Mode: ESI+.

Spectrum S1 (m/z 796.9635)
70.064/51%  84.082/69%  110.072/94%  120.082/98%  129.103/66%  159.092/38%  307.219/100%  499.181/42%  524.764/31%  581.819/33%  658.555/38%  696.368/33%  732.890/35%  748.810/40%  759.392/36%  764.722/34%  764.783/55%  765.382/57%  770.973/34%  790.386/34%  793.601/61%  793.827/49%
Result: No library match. No confident formula. The spectrum may be mixed. Retention 6.6 min. CE 15.

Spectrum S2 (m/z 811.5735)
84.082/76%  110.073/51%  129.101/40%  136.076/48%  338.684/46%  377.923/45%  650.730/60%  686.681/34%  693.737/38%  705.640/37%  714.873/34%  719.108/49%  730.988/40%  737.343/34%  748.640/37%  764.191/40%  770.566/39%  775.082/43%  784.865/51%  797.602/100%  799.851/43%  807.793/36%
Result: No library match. No confident formula. The spectrum may be mixed. Retention 6.6 min. CE 15.

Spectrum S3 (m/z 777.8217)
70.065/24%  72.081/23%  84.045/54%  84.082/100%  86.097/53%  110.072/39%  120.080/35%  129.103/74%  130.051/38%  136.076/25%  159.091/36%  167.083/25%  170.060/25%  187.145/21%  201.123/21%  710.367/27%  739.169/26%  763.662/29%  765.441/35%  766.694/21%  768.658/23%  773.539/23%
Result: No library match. No confident formula. The spectrum may be mixed. Retention 6.6 min. CE 15.

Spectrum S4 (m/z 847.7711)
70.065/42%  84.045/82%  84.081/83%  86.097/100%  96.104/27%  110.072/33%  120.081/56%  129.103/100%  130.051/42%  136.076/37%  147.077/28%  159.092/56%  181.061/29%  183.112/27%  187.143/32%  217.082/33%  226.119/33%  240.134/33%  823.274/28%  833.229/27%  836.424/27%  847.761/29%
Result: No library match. No confident formula. The spectrum may be mixed. Retention 6.7 min. CE 15.

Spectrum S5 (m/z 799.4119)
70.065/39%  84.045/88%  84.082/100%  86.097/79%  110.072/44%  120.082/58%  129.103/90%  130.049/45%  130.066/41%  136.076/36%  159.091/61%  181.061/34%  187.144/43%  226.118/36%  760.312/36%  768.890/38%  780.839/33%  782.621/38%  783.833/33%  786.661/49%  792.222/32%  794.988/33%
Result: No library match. No confident formula. The spectrum may be mixed. Retention 6.7 min. CE 15.

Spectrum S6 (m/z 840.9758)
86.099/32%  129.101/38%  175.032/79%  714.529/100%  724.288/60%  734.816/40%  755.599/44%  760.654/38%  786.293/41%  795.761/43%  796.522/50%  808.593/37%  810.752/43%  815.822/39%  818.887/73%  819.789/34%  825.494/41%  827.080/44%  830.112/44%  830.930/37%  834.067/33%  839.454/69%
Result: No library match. No confident formula. The spectrum may be mixed. Retention 6.7 min. CE 15.

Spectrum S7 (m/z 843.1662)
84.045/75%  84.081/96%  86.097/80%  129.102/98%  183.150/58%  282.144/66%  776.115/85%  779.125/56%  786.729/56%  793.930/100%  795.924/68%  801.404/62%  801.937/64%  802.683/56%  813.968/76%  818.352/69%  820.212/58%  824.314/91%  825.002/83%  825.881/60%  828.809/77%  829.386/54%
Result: Likely multiply charged ion. Another ion of the same compound would help confirm this. The spectrum may be mixed. Retention 6.8 min. CE 15.

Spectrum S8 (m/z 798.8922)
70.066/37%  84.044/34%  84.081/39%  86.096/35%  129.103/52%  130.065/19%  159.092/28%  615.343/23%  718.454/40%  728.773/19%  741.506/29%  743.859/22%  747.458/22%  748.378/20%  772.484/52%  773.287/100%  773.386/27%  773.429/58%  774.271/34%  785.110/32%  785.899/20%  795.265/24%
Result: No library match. No confident formula. The spectrum may be mixed. Retention 6.9 min. CE 15.

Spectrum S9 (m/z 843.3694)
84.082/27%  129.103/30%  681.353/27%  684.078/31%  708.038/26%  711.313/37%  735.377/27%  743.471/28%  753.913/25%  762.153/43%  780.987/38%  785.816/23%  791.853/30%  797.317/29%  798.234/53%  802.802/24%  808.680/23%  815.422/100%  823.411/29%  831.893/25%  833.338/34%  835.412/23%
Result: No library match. No confident formula. The spectrum may be mixed. Retention 6.9 min. CE 15.

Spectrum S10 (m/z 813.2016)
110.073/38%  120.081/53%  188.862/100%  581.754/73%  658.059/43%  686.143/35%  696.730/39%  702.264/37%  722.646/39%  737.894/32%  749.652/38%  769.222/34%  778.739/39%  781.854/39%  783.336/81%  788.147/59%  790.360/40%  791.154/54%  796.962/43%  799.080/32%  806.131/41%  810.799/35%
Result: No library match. No confident formula. The spectrum may be mixed. Retention 6.9 min. CE 15.

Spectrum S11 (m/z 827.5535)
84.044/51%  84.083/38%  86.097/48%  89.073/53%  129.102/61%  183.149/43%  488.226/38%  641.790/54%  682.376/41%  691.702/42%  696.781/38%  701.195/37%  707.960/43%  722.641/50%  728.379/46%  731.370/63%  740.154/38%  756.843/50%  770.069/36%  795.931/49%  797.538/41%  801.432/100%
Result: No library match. No confident formula. The spectrum may be mixed. Retention 7.0 min. CE 15.

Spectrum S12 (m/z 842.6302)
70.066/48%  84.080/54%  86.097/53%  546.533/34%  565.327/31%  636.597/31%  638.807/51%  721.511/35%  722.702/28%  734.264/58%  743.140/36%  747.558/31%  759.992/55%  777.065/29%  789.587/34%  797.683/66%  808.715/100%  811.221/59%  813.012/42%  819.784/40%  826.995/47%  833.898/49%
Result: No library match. No confident formula. The spectrum may be mixed. Retention 7.1 min. CE 15.

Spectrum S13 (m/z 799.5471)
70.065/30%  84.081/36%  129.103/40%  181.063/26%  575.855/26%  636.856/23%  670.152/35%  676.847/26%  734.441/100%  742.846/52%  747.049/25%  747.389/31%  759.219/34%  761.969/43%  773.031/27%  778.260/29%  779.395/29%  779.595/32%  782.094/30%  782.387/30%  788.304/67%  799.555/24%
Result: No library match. No confident formula. The spectrum may be mixed. Retention 7.1 min. CE 15.

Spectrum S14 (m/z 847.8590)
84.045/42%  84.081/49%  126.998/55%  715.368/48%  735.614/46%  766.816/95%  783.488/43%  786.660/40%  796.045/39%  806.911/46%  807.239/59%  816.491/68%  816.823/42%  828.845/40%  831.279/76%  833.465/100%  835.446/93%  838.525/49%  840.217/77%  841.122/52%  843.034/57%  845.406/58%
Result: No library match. No confident formula. Mass differences fit CH5N to 816.823. The spectrum may be mixed. Retention 7.2 min. CE 15.

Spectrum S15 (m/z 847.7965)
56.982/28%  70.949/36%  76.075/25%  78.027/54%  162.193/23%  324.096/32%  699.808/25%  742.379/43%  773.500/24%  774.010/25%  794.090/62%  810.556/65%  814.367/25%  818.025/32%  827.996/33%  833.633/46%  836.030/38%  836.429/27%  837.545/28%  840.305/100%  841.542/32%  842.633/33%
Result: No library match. No confident formula. The spectrum may be mixed. Retention 7.3 min. CE 15.

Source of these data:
MS platform: Waters SYNAPT G2-S
